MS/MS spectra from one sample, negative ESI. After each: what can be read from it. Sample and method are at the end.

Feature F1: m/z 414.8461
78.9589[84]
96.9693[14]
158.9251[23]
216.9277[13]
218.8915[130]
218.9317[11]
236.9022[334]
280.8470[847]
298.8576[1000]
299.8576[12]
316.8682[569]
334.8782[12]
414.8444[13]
Reads as inorganic or metal-containing ion. (p = 0.80). Elutes at 12.5 min. CE 35.

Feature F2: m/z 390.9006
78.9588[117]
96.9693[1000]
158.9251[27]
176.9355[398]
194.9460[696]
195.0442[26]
Reads as inorganic or metal-containing ion. (p = 0.80). Elutes at 12.5 min. CE 35.

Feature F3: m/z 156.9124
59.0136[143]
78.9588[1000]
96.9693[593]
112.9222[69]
Reads as inorganic or metal-containing ion. (p = 0.80). Elutes at 12.5 min. CE 35.

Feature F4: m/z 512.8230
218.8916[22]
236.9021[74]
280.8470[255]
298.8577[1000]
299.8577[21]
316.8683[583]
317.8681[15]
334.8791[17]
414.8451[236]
Reads as inorganic or metal-containing ion. (p = 0.80). Elutes at 12.5 min. CE 35.

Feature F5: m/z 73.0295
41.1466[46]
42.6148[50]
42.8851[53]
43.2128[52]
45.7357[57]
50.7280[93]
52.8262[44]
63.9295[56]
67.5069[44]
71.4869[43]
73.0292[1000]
Composition C3H5O2-; not identified further. A better scan would help confirm this. Elutes at 12.5 min. CE 35.

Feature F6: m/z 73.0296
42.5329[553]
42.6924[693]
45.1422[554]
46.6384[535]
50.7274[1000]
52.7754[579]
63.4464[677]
Composition C3H5O2-; not identified further. A better scan would help confirm this. Much of the strong signal is not assigned to this ion. Elutes at 12.6 min. CE 35.

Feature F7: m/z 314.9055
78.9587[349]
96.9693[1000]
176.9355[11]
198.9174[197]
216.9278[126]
Reads as inorganic or metal-containing ion. (p = 0.80). Elutes at 12.6 min. CE 35.

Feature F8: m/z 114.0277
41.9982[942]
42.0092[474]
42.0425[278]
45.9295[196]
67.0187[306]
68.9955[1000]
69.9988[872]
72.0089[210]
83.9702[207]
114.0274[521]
No confident match or formula. Elutes at 12.6 min. CE 35.

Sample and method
Source: Homo sapiens
Instrument: Thermo Orbitrap Fusion Lumos Tribrid
Preparation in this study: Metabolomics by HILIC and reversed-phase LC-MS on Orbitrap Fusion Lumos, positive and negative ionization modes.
Sample: material: CAR-T cells; health: leukemia, short-term responder to CD19 CAR T therapy; method: HILIC negative mode; treatment: rapamycin (mTOR inhibitor)
Data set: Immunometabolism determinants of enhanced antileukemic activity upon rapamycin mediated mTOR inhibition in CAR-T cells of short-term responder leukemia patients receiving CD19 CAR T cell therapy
